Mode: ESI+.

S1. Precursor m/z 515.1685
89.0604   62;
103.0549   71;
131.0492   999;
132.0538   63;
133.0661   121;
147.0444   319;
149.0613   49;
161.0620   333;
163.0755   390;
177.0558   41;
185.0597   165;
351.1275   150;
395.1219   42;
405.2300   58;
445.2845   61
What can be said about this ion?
Fragments with one fitting formula: 103.0549 C8H7+, 89.0604 C4H9O2+. tR 4.1 min.

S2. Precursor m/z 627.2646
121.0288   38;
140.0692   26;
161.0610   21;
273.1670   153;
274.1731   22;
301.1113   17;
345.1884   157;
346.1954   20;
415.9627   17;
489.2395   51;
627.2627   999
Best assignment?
Tentative composition C33H40NO11+. The selected precursor is its M+1 isotope peak. tR 3.0 min.

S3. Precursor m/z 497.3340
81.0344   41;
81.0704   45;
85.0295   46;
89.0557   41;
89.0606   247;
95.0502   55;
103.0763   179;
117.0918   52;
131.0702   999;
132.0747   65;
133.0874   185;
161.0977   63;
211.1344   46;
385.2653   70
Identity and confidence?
Fragments with one fitting formula: 117.0918 C6H13O2+, 89.0606 C4H9O2+. Commonly read as 89.0606 (polyethylene glycol unit), though other structures fit. tR 3.4 min.

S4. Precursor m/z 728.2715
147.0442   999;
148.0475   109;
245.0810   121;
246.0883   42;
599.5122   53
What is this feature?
Tentative composition C40H42NO12+. This ion alone may not settle the call. Confidence 0.84. tR 4.1 min.
Assigned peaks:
- 147.0442 = C9H7O2+
- 245.0810 = C14H13O4+

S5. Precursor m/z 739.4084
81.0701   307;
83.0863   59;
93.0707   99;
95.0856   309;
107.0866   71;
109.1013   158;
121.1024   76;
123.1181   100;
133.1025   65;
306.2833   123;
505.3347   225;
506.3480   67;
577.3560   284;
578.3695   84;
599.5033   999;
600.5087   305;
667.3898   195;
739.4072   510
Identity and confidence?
Mass differences fit C6H10O5 to 577.3560. Fragments with one fitting formula: 109.1013 C8H13+, 95.0856 C7H11+, 93.0707 C7H9+, 83.0863 C6H11+, 81.0701 C6H9+. tR 3.6 min.

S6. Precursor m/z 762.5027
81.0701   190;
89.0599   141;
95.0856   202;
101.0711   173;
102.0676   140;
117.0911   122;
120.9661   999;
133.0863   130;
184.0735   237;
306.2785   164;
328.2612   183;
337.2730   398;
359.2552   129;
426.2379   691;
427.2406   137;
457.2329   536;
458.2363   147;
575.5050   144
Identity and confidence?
Tentative composition C41H74NNaO8P+. Confidence 0.71. tR 6.3 min.
Assigned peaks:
- 81.0701 = C6H9+
- 95.0856 = C7H11+
- 117.0911 = C6H13O2+
- 328.2612 = C20H35NNaO+
- 359.2552 = C21H36NaO3+
- 426.2379 = C20H38NNaO5P+
- 575.5050 = C37H67O4+ loss of C4H7NNaO4P

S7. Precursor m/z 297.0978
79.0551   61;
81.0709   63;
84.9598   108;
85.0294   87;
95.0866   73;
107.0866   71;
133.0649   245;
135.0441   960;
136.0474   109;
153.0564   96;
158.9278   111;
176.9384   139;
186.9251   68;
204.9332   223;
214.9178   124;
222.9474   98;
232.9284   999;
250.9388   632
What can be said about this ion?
Tentative composition C14H17O7+. Some main peaks are unassigned, so the spectrum may be mixed. tR 3.1 min.

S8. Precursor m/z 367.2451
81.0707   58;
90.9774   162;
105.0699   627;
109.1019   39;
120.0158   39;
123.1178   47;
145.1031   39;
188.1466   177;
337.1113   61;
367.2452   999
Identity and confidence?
Fragments with one fitting formula: 109.1019 C8H13+, 105.0699 C8H9+, 81.0707 C6H9+. tR 4.5 min.

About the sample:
Source: Zea mays
MS platform: Q-Exactive
Preparation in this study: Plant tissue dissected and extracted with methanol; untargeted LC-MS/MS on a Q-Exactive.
Material: corn plant tissue
Extract: methanol
Treatment: untreated control
Title: Corn-Bacillus Interaction V
